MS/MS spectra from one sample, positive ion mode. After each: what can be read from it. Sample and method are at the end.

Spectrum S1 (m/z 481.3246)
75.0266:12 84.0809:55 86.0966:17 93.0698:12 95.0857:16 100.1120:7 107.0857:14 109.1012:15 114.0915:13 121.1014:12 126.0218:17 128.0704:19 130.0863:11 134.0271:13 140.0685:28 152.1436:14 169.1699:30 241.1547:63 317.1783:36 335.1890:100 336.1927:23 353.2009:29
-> Small ions: 169.1699 C10H21N2+, 152.1436 C10H18N+, 109.1012 C8H13+, 107.0857 C8H11+, 100.1120 C6H14N+, 95.0857 C7H11+, 93.0698 C7H9+, 86.0966 C5H12N+, 84.0809 C5H10N+. Possible markers: 86.0966 (leucine or isoleucine immonium), 84.0809 (lysine or pipecolate immonium). Elutes at 4.3 min.

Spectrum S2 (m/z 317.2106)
60.0449:20 69.0702:39[C5H9+] 81.0701:28[C6H9+] 95.0856:39[C7H11+] 107.0853:31[C8H11+] 109.1011:34[C8H13+] 121.1011:34 123.1169:19[C9H15+ (loss of C11H14O3)] 131.0857:20[C10H11+ (loss of C10H18O3)] 133.1010:24 135.1167:23[C10H15+ (loss of C10H14O3)] 145.1010:16[C11H13+ (loss of C9H16O3)] 147.1171:20[C11H15+ (loss of C9H14O3)] 149.0962:17[C10H13O+ (loss of C10H16O2)] 151.1116:37[C10H15O+ (loss of C10H14O2)] 159.1172:18[C12H15+ (loss of C8H14O3)] 194.0812:82 253.1951:44[C19H25+ (loss of CH2O2 + H2O)] 271.2051:48[C19H27O+ (loss of CH2O2)] 281.2114:24 299.1979:31 317.2104:100[C20H29O3+ (precursor)]
-> C20H29O3+; most likely C20H28O3 as [M+H]+. No structure assigned. Estimated probability 0.70. Elutes at 4.9 min.
Chance of each structure for C20H28O3 [M+H]+: C=CC1(C)CC2CCC3C(C)(C(=O)O)CCCC3(C)C2=CC1=O 0.25 | C=C1CC23CC1CCC2C1(C)CCCC2(C)C(=O)OC(C21)C3O 0.04 | CC12CC34CCC5C6(C)CCCC5(COC6=O)C3C(CC1C4)O2 0.04 | C=C1CC23CCC1CC2C1(C)CCCC2(C)C(=O)OC(C21)C3O 0.03 | not listed 0.64

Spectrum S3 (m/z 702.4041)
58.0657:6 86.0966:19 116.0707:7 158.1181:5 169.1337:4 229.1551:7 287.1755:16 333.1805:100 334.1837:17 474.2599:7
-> Small ions: 116.0707 C5H10NO2+, 86.0966 C5H12N+, 58.0657 C3H8N+. Possible markers: 86.0966 (leucine or isoleucine immonium). Elutes at 4.8 min.

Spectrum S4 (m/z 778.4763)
81.0700:19[C6H9+] 85.0285:30[C4H5O2+] 95.0857:40[C7H11+] 107.0854:23[C8H11+] 109.1012:30[C8H13+] 121.1010:19 123.1168:14[C9H15+] 127.0390:70[C6H7O3+] 135.1165:20[C10H15+] 141.0182:63[C6H5O4+] 145.0496:77[C6H9O4+] 147.1166:17[C11H15+] 163.1487:14[C12H19+] 177.1638:30[C13H21+] 189.1638:29[C14H21+] 201.1637:45[C15H21+] 203.1791:33[C15H23+] 215.1795:14[C16H23+] 217.1952:26[C16H25+] 405.3524:35[C30H45+] 423.3628:100[C30H47O+] 424.3644:35
-> Ion formula probably C42H68NO12+. Estimated probability 0.67. Elutes at 5.0 min.

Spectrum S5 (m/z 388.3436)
67.0546:14[C5H7+] 69.0703:12[C5H9+] 74.0967:100 81.0700:26[C6H9+] 83.0856:17[C6H11+] 95.0854:27[C7H11+] 97.0648:12[C6H9O+] 105.0699:10[C8H9+] 107.0855:14[C8H11+] 109.1015:22[C8H13+] 121.1007:16 123.1168:14[C9H15+] 133.1011:10 135.1168:13[C10H15+] 147.1167:13[C11H15+] 159.1170:15[C12H15+] 161.1326:10[C12H17+] 289.2520:11[C20H33O+ (loss of C2H13NO3)] 307.2628:11[C20H35O2+ (loss of C2H11NO2)] 325.2737:23[C20H37O3+ (loss of C2H9NO)] 353.2483:18 371.2582:15
-> Ion formula probably C22H46NO4+. Estimated probability 0.82. Elutes at 4.6 min.

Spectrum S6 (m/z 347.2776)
67.0546:67[C5H7+] 81.0700:100[C6H9+] 85.1012:26[C6H13+] 93.0699:34[C7H9+] 95.0855:84[C7H11+] 107.0856:31[C8H11+] 109.1012:79[C8H13+] 113.0961:38[C7H13O+] 121.1011:29 123.1167:27[C9H15+] 125.0961:27[C8H13O+] 133.1010:26 135.1165:25[C10H15+] 149.1325:34[C11H17+ (loss of C8H22O5)] 155.1066:30[C9H15O2+ (loss of C10H24O3)] 173.1172:81[C9H17O3+ (loss of C10H22O2)] 195.1381:29 203.1065:34 204.1099:56 277.2158:27[C18H29O2+ (loss of CH10O3)] 279.2312:79[C18H31O2+ (loss of CH8O3)] 293.2466:31[C19H33O2+ (loss of 3 H2O)]
-> C19H39O5+; most likely C19H38O5 as [M+H]+. No structure assigned. Likely class: Fatty Acyls. Estimated probability 0.89. Elutes at 4.7 min.

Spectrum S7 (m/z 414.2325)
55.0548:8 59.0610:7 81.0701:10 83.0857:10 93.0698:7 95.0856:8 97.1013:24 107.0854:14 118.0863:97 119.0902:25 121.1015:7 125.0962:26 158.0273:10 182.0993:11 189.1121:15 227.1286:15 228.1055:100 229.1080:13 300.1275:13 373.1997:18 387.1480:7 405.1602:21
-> Small ions: 118.0863 C5H12NO2+, 107.0854 C8H11+, 97.1013 C7H13+, 95.0856 C7H11+, 93.0698 C7H9+, 83.0857 C6H11+, 81.0701 C6H9+, 59.0610 C2H7N2+, 55.0548 C4H7+. Candidate ion formulas, none certain: C21H36NO5S+ (81% of fragment height). Elutes at 4.0 min.

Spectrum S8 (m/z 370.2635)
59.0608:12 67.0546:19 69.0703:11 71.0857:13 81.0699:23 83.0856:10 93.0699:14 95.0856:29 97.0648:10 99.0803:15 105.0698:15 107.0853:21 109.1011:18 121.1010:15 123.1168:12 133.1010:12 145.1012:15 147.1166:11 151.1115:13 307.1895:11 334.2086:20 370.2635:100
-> Small ions: 147.1166 C11H15+, 145.1012 C11H13+, 123.1168 C9H15+, 109.1011 C8H13+, 107.0853 C8H11+, 105.0698 C8H9+, 95.0856 C7H11+, 93.0699 C7H9+, 83.0856 C6H11+, 81.0699 C6H9+, 71.0857 C5H11+, 69.0703 C5H9+, 67.0546 C5H7+, 59.0608 C2H7N2+. Elutes at 4.4 min.

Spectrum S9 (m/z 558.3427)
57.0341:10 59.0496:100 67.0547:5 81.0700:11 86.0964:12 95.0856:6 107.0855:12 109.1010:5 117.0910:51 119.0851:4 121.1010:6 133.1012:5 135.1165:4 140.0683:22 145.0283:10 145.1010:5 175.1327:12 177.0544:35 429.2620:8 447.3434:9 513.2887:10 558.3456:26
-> Small ions: 107.0855 C8H11+, 95.0856 C7H11+, 86.0964 C5H12N+, 81.0700 C6H9+, 59.0496 C3H7O+, 57.0341 C3H5O+. Elutes at 4.3 min.

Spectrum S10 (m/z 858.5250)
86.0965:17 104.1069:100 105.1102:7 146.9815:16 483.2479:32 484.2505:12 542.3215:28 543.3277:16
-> Small ions: 104.1069 C5H14NO+, 86.0965 C5H12N+. Possible markers: 104.1069 (choline), 86.0965 (leucine or isoleucine immonium). Elutes at 5.1 min.

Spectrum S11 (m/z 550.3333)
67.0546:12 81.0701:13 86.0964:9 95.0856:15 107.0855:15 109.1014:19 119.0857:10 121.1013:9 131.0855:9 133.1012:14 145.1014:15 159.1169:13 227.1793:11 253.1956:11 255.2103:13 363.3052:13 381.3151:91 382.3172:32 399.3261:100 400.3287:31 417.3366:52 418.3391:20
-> Small ions: 159.1169 C12H15+, 145.1014 C11H13+, 131.0855 C10H11+, 119.0857 C9H11+, 109.1014 C8H13+, 107.0855 C8H11+, 95.0856 C7H11+, 86.0964 C5H12N+, 81.0701 C6H9+, 67.0546 C5H7+. Elutes at 3.8 min.

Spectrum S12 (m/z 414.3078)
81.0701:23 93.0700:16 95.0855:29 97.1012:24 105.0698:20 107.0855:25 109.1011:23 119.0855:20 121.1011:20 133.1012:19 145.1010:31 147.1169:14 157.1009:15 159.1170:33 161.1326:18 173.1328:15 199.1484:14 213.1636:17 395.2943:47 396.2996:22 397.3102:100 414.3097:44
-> Ion formula probably C27H41O3+. The selected precursor is its M+1 isotope peak. Estimated probability 0.85. Elutes at 4.3 min.

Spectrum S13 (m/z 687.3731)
337.1771:56[C20H26NaO3+] 338.1804:19 355.1880:100 355.2452:75[C18H36NaO5+] 356.1915:32 356.2486:17 357.2013:4[C20H30NaO4+]
-> Ion formula probably C36H56NaO11+. Another ion of the same compound would help confirm this. Estimated probability 0.72. Elutes at 4.0 min.

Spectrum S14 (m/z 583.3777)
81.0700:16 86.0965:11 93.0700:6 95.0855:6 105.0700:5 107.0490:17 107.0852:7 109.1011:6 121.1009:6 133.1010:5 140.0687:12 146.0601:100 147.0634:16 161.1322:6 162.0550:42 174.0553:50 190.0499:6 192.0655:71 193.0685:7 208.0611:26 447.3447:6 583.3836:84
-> Small ions: 161.1322 C12H17+, 109.1011 C8H13+, 107.0852 C8H11+, 105.0700 C8H9+, 95.0855 C7H11+, 93.0700 C7H9+, 86.0965 C5H12N+, 81.0700 C6H9+. Elutes at 4.8 min.

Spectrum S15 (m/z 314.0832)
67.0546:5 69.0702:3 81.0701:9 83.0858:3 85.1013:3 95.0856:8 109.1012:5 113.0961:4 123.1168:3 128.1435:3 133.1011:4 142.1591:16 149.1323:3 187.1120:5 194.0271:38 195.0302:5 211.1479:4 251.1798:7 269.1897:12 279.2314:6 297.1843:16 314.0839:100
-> Small ions: 109.1012 C8H13+, 95.0856 C7H11+, 85.1013 C6H13+, 83.0858 C6H11+, 81.0701 C6H9+, 69.0702 C5H9+, 67.0546 C5H7+. Elutes at 3.9 min.

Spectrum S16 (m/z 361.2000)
67.0546:9[C5H7+] 69.0702:6[C5H9+] 71.0494:5[C4H7O+] 79.0543:6[C6H7+] 81.0701:15[C6H9+] 93.0701:9[C7H9+] 95.0855:12[C7H11+] 97.1012:5[C7H13+] 105.0697:6[C8H9+] 107.0858:10[C8H11+] 109.1009:9[C8H13+] 121.1012:7 123.1166:6[C9H15+] 125.0961:11[C8H13O+] 133.1010:5 135.1167:7[C10H15+] 149.0961:5[C10H13O+] 155.1070:5[C9H15O2+] 173.1174:6[C9H17O3+ (loss of C10H13NaO2)] 189.1121:5[C9H17O4+ (loss of C10H13NaO)] 289.1777:5[C16H26NaO3+ (loss of C3H4O2)] 361.1988:100[C19H30NaO5+ (precursor)]
-> Ion formula probably C19H30NaO5+. Another ion of the same compound would help confirm this. Estimated probability 0.82. Elutes at 4.1 min.

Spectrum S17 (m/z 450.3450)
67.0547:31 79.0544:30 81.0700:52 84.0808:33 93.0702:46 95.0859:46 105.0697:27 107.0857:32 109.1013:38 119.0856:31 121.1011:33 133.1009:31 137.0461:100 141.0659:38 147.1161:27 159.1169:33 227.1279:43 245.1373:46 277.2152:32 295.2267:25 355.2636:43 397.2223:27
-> Small ions: 159.1169 C12H15+, 119.0856 C9H11+, 109.1013 C8H13+, 107.0857 C8H11+, 105.0697 C8H9+, 95.0859 C7H11+, 93.0702 C7H9+, 84.0808 C5H10N+, 81.0700 C6H9+, 79.0544 C6H7+, 67.0547 C5H7+. Possible markers: 84.0808 (lysine or pipecolate immonium). Elutes at 3.7 min.

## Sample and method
Organism: Mus musculus
MS platform: Q Exactive
Study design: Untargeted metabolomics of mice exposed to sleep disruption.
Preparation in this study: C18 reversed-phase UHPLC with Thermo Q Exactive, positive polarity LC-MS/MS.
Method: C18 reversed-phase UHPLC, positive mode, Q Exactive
Strain: C57BL/6N
Treatment: sleep disruption (group not specified)
Study: ONR MouseStudy
Tags: Sleep disruption
